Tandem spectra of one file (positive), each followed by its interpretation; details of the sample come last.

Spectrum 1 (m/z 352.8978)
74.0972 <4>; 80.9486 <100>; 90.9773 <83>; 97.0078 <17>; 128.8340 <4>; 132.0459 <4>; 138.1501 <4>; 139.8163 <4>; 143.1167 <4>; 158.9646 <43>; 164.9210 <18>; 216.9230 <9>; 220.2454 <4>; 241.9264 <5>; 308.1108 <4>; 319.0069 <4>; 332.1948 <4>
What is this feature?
Reads as inorganic or metal-containing ion. Eluted at 1.9 min. Energy setting: 27.5.

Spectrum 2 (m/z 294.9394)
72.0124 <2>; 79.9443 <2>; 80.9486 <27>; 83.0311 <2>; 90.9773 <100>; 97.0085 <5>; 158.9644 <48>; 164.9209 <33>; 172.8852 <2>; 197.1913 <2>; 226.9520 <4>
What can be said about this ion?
Reads as inorganic or metal-containing ion. The spectrum may be mixed. Eluted at 2.0 min. Energy setting: 27.5.

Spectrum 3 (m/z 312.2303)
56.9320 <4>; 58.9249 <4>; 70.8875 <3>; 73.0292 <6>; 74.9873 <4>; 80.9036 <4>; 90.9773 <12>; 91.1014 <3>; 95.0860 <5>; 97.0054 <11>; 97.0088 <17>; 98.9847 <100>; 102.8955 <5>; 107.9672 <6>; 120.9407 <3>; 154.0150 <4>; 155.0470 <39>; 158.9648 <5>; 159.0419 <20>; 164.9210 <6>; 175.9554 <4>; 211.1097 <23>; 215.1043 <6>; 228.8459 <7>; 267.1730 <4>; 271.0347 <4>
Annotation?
Tentative composition C14H35NO4P+. Eluted at 2.0 min. Energy setting: 27.5.
Structure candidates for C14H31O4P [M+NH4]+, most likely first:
  dibutyl hexyl phosphate, CCCCCCOP(=O)(OCCCC)OCCCC: 11%
  butyl ethyl octyl phosphate, CCCCCCCCOP(=O)(OCC)OCCCC: 4%
  none of these: 85%
Annotated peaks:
  267.1730: C12H28O4P+
  211.1097: C8H20O4P+
  155.0470: C4H12O4P+
  98.9847: H4O4P+
  97.0054: CH6O3P+
  95.0860: C7H11+

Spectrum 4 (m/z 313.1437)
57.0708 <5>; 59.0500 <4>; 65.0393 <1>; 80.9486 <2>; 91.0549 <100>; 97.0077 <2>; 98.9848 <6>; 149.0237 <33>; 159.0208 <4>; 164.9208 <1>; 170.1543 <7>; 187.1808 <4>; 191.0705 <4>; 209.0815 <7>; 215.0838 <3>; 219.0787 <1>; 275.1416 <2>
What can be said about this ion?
[M+H]+ of C19H20O4; probably Benzyl butyl phthalate, CCCCOC(=O)c1ccccc1C(=O)OCc1ccccc1 or a near isomer. Eluted at 1.8 min. Energy setting: 27.5.
Structure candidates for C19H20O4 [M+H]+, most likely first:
  Benzyl butyl phthalate, CCCCOC(=O)c1ccccc1C(=O)OCc1ccccc1: 82%
  none of these: 18%
Annotated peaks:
  209.0815: C11H13O4+
  149.0237: C8H5O3+
  91.0549: C7H7+
  57.0708: C4H9+

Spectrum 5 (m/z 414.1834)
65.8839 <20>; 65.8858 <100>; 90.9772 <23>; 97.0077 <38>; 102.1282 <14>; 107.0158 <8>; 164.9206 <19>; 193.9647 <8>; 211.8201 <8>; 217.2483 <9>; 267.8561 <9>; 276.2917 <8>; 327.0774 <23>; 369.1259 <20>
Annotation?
Neutral losses: C2H7N to 369.1259. By mass alone: 102.1282 C6H16N+. Eluted at 1.9 min. Energy setting: 27.5.

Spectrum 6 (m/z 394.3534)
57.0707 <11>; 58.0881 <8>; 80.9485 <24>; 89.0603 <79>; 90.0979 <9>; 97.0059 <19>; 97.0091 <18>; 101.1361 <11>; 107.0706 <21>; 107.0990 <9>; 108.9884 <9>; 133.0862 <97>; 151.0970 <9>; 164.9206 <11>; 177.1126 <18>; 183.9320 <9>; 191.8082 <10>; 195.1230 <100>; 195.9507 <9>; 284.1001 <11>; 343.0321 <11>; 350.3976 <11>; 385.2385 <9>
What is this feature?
Ion C21H48NO5+, likely [M+NH4]+ of C21H44O5; structure open. Eluted at 2.0 min. Energy setting: 27.5.
Structure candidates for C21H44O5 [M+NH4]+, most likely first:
  2-[2-[2-(2-tridecoxyethoxy)ethoxy]ethoxy]ethanol, CCCCCCCCCCCCCOCCOCCOCCOCCO: 23%
  CCCCCCCCCCCC(C)OCCOCCOCCOCCO (in silico): 4%
  none of these: 73%
Annotated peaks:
  195.1230: C8H19O5+
  151.0970: C6H15O4+
  107.0706: C4H11O3+
  57.0707: C4H9+

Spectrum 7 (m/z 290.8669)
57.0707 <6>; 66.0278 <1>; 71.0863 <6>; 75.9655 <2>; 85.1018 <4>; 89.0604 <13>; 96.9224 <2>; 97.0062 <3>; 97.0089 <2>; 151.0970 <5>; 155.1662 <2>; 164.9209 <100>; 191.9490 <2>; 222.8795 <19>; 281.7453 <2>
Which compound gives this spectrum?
Reads as inorganic or metal-containing ion. The spectrum may be mixed. Eluted at 1.9 min. Energy setting: 27.5.

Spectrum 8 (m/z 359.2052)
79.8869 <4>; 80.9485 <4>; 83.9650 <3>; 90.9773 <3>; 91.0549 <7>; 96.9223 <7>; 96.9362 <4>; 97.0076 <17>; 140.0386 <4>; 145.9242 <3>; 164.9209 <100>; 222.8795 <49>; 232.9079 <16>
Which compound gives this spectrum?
The ion is C21H28NO4+. The selected precursor is its M+1 isotope peak. The spectrum may be mixed. Eluted at 2.0 min. Energy setting: 27.5.

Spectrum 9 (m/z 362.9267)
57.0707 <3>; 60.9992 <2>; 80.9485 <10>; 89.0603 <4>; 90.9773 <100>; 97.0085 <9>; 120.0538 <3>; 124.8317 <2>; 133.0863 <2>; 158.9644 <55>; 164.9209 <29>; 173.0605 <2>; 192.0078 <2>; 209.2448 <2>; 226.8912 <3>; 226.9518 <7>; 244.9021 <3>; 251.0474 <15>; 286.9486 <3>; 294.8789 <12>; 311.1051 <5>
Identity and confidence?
Reads as inorganic or metal-containing ion. Eluted at 2.0 min. Energy setting: 27.5.

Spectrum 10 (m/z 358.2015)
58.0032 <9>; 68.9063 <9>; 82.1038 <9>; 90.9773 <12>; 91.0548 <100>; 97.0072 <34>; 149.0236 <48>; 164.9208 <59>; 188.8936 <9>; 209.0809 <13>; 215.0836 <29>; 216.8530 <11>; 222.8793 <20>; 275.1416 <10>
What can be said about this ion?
The ion is C21H28NO4+. This scan alone may not settle the call. Much of the strong signal is not assigned to this ion. Eluted at 1.9 min. Energy setting: 27.5.

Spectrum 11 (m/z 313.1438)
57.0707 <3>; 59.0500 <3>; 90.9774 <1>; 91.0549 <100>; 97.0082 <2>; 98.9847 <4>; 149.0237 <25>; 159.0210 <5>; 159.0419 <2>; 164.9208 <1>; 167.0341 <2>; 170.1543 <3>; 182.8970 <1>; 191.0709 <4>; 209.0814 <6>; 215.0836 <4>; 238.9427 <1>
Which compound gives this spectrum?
[M+H]+ of C19H20O4; probably Benzyl butyl phthalate, CCCCOC(=O)c1ccccc1C(=O)OCc1ccccc1 or a near isomer. Eluted at 2.0 min. Energy setting: 27.5.
Structure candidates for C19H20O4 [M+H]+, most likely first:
  Benzyl butyl phthalate, CCCCOC(=O)c1ccccc1C(=O)OCc1ccccc1: 83%
  none of these: 17%
Annotated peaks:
  209.0814: C11H13O4+
  191.0709: C11H11O3+
  149.0237: C8H5O3+
  91.0549: C7H7+

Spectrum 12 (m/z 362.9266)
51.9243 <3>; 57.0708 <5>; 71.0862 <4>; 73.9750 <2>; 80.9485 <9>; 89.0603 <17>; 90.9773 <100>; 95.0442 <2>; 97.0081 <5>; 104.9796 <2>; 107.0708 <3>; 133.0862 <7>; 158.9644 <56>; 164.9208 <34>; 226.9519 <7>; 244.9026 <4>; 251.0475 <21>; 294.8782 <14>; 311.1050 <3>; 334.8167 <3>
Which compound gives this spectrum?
Likely salt cluster ion: C5H5O10Na6+. Eluted at 1.8 min. Energy setting: 27.5.

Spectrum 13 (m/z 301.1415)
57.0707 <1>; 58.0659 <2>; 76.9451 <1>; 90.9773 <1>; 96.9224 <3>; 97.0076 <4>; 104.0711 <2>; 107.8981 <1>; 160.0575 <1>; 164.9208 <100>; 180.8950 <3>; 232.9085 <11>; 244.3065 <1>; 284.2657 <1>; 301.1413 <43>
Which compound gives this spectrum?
The ion is C16H22NaO4+. This ion alone may not settle the call. Much of the strong signal is not assigned to this ion. Eluted at 2.0 min. Energy setting: 27.5.

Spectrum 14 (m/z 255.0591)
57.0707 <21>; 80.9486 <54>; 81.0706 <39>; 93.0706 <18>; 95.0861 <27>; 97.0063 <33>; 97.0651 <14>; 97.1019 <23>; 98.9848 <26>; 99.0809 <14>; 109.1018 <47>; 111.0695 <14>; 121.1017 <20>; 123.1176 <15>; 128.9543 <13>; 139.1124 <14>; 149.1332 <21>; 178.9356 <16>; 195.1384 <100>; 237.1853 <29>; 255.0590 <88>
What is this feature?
Unassigned. The spectrum may be mixed. Eluted at 1.8 min. Energy setting: 27.5.

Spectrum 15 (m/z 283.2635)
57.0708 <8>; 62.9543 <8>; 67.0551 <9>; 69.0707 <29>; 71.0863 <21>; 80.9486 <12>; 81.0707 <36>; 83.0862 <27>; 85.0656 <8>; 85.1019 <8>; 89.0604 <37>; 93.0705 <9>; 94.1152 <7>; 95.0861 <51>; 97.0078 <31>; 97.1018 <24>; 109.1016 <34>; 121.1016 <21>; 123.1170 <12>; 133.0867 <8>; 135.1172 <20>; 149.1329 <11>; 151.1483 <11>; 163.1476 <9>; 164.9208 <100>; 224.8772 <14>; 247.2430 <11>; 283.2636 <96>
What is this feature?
Ion C18H35O2+, likely [M+H]+ of C18H34O2; structure open. Eluted at 1.9 min. Energy setting: 27.5.
Annotated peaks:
  283.2636: C18H35O2+ (precursor)
  247.2430: C18H31+
  151.1483: C11H19+
  149.1329: C11H17+
  135.1172: C10H15+
  123.1170: C9H15+
  121.1016: C9H13+
  109.1016: C8H13+
  97.1018: C7H13+
  95.0861: C7H11+
  93.0705: C7H9+
  85.1019: C6H13+
  85.0656: C5H9O+
  83.0862: C6H11+
  81.0707: C6H9+
  71.0863: C5H11+
  69.0707: C5H9+
  67.0551: C5H7+
  57.0708: C4H9+

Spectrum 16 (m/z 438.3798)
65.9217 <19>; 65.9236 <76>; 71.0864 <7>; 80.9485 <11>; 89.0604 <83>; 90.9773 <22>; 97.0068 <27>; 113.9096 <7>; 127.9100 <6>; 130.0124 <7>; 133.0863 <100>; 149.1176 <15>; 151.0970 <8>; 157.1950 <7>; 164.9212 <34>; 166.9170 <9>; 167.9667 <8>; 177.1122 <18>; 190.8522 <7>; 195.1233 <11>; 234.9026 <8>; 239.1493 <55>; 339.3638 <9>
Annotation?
Ion C23H52NO6+, likely [M+NH4]+ of C23H48O6; structure open. Class: Organooxygen compounds. Eluted at 2.0 min. Energy setting: 27.5.
Structure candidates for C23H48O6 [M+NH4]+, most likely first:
  2-[2-[2-[2-(2-tridecoxyethoxy)ethoxy]ethoxy]ethoxy]ethanol, CCCCCCCCCCCCCOCCOCCOCCOCCOCCO: 14%
  CCCCCCCCCCCC(C)OCCOCCOCCOCCOCCO (in silico): 8%
  none of these: 78%
Annotated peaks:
  239.1493: C10H23O6+
  195.1233: C8H19O5+
  157.1950: C11H25+
  151.0970: C6H15O4+
  149.1176: C7H17O3+
  71.0864: C5H11+

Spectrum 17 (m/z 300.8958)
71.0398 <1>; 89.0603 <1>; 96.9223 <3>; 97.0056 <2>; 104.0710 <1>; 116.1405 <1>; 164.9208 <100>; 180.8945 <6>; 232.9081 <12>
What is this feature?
Reads as inorganic or metal-containing ion. The spectrum may be mixed. Eluted at 2.0 min. Energy setting: 27.5.

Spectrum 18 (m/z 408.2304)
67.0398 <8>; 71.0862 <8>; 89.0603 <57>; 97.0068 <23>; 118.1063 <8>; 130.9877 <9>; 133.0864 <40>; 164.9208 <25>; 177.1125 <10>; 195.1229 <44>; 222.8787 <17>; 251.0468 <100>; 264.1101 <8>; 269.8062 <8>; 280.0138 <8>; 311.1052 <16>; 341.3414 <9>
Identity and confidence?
By mass alone: 133.0864 C6H13O3+, 89.0603 C4H9O2+, 71.0862 C5H11+. Commonly read as 133.0864 (polyethylene glycol unit), 89.0603 (polyethylene glycol unit), though other structures fit. The spectrum may be mixed. Eluted at 1.9 min. Energy setting: 27.5.

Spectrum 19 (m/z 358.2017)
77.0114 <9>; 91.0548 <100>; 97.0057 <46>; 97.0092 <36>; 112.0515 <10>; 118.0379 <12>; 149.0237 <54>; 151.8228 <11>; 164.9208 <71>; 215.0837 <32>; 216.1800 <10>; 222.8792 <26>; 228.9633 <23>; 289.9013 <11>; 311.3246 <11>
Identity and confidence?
The ion is C21H28NO4+. This scan alone may not settle the call. Much of the strong signal is not assigned to this ion. Eluted at 2.0 min. Energy setting: 27.5.

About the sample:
Species: Homo sapiens
Instrument: Thermo Q Exactive Orbitrap
Study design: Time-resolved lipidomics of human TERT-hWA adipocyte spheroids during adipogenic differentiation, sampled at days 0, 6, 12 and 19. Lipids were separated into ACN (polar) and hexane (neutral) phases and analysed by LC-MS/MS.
Run details: method: ACN phase; reversed phase C18; positive mode; time: day 12; strain: TERT-hWA; treatment: adipogenic differentiation cocktail; material: Adipocyte spheroids; extract: ACN phase
Dataset: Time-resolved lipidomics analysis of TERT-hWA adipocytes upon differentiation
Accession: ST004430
